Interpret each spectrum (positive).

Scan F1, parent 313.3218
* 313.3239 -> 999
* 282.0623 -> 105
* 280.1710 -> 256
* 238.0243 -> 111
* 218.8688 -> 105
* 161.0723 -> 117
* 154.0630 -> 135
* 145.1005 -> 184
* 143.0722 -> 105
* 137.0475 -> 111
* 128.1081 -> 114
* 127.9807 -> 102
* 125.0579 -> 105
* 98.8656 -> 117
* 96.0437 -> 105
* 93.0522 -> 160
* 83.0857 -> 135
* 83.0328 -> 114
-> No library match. Formula: undetermined. By mass alone: 128.1081 C7H14NO+, 83.0857 C6H11+. RT = 266 s

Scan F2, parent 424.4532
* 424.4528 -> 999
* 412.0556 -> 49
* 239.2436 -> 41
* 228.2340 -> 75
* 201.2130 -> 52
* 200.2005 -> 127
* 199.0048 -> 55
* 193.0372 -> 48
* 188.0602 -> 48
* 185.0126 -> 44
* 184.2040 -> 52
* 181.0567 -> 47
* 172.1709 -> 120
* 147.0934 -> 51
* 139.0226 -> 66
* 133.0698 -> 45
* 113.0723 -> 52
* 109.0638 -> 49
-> Fragment formulas: 228.2340 C14H30NO+, 200.2005 C12H26NO+, 172.1709 C10H22NO+. Tentative composition C28H58NO+. RT = 328 s

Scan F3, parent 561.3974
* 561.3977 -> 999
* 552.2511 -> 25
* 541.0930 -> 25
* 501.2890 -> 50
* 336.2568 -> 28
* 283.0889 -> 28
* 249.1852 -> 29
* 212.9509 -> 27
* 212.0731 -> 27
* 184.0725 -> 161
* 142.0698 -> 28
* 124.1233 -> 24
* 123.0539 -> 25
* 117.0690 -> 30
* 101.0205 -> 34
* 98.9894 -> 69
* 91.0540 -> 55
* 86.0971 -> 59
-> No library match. Formula: undetermined. By mass alone: 91.0540 C7H7+, 86.0971 C5H12N+. Often a marker: 91.0540 (benzyl or tropylium); isomers are possible. RT = 232 s

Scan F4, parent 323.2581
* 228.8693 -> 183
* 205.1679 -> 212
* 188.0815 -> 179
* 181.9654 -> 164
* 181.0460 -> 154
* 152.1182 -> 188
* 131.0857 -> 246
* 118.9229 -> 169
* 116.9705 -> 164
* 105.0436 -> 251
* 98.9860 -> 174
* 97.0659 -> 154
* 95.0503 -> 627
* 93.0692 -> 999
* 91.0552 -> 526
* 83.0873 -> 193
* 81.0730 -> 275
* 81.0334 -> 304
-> Main product ions: 95.0503 C6H7O+, 93.0692 C7H9+, 91.0552 C7H7+. The ion is C20H35O3+. Much of the strong signal is not assigned to this ion. RT = 236 s

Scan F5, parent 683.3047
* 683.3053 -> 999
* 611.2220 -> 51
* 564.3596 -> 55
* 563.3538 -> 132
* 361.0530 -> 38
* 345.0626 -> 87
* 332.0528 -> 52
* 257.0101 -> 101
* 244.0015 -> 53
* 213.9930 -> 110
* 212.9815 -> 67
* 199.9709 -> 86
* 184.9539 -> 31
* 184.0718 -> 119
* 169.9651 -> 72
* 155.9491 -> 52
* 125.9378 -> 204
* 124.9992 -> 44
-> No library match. Formula: undetermined. RT = 252 s

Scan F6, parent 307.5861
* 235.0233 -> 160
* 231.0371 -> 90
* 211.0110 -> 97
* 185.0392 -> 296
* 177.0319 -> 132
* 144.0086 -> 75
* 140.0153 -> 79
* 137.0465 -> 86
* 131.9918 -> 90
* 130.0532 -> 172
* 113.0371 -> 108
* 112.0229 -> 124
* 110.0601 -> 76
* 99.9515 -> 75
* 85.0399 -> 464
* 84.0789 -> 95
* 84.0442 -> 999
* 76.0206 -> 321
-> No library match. Formula: undetermined. By mass alone: 85.0399 C3H5N2O+, 84.0442 C4H6NO+. Often a marker: 84.0442 (glutamate or glutamine fragment); isomers are possible. RT = 48 s

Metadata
Organism: Mus musculus
MS platform: maXis
Material: heart tissue
Health: uninfected control
Data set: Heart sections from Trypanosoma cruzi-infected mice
